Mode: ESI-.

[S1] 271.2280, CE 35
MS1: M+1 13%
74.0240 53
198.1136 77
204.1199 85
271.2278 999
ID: Best ion formula, uncertain: C16H31O3-. Retention time: 10.6 min.

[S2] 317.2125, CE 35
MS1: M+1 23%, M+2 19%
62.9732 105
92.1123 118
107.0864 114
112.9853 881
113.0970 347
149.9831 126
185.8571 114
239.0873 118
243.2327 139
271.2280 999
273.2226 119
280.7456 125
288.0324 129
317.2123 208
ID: The ion is C20H29O3-. A better scan would help confirm this. Some main peaks are unassigned, so the spectrum may be mixed. Retention time: 10.6 min.

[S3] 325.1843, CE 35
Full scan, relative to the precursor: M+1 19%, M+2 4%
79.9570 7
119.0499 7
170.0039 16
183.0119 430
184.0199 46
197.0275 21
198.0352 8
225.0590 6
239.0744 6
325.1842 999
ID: [M-H]- of C18H30O3S; a weak lead is 4-dodecan-6-ylbenzenesulfonic acid, CCCCCCC(CCCCC)c1ccc(S(=O)(=O)O)cc1 or something close to it. Class: Benzene and substituted derivatives. Retention time: 10.6 min.
Peak assignments: 325.1842: C18H29O3S- (precursor) | 197.0275: C9H9O3S- | 184.0199: C8H8O3S-• | 183.0119: C8H7O3S-
Chance of each structure for C18H30O3S [M-H]-: 4-dodecan-3-ylbenzenesulfonic acid, CCCCCCCCCC(CC)c1ccc(S(=O)(=O)O)cc1, p=0.30 | 4-dodecan-2-ylbenzenesulfonic acid, CCCCCCCCCCC(C)c1ccc(S(=O)(=O)O)cc1, p=0.09 | 4-dodecan-6-ylbenzenesulfonic acid, CCCCCCC(CCCCC)c1ccc(S(=O)(=O)O)cc1, p=0.03 | 4-(4,6,8-trimethylnonan-3-yl)benzenesulfonic acid, CCC(c1ccc(S(=O)(=O)O)cc1)C(C)CC(C)CC(C)C, p=0.03 | other, p=0.55

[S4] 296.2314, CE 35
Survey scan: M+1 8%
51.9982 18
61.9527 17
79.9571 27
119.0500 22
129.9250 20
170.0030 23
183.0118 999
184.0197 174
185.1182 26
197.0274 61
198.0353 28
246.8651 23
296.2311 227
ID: Best ion formula, uncertain: C18H31O3-. What was isolated is the M+1 isotope of that ion. Retention time: 10.6 min.

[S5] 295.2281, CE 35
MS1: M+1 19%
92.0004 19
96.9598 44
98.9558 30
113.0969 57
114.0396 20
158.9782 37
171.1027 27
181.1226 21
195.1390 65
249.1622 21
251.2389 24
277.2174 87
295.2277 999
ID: Tentatively the lipid FA 18:2;O (C18H32O3, [M-H]-). Retention time: 10.6 min.
Peak assignments: 295.2277: C18H31O3- (precursor) | 277.2174: C18H29O2- loss of H2O | 195.1390: C12H19O2- | 181.1226: C11H17O2- | 171.1027: C9H15O3- | 113.0969: C7H13O-

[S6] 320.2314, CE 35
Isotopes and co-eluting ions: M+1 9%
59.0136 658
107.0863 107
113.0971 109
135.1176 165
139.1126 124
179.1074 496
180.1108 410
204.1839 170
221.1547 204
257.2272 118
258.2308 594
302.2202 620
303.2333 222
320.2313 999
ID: The ion is C20H31O3-. What was isolated is the M+1 isotope of that ion. Retention time: 10.6 min.

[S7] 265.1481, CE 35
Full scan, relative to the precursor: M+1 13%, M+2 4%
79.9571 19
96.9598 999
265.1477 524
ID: [M-H]- of C12H26O4S; probably Dodecyl sulfate, CCCCCCCCCCCCOS(=O)(=O)O or a near isomer. Retention time: 10.6 min.
Peak assignments: 265.1477: C12H25O4S- (precursor) | 96.9598: HO4S-
Chance of each structure for C12H26O4S [M-H]-: Dodecyl sulfate, CCCCCCCCCCCCOS(=O)(=O)O, p=0.79 | other, p=0.21

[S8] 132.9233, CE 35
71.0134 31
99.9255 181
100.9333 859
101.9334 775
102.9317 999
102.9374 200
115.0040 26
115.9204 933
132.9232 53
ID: Likely inorganic or metal-containing ion. Retention time: 10.6 min.

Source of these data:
Species: Homo sapiens
Acquired on: Thermo Fusion Tribrid Orbitrap
Sample metadata: treatment: before FMT-AID; clinical group: ulcerative colitis; material: colon biopsy; chromatography: Reversed phase; ACQUITY UPLC CSH C18 (100 x 1 mm, 1.7 um); sample source: Biopsy; factor: Pre-FMT
Study: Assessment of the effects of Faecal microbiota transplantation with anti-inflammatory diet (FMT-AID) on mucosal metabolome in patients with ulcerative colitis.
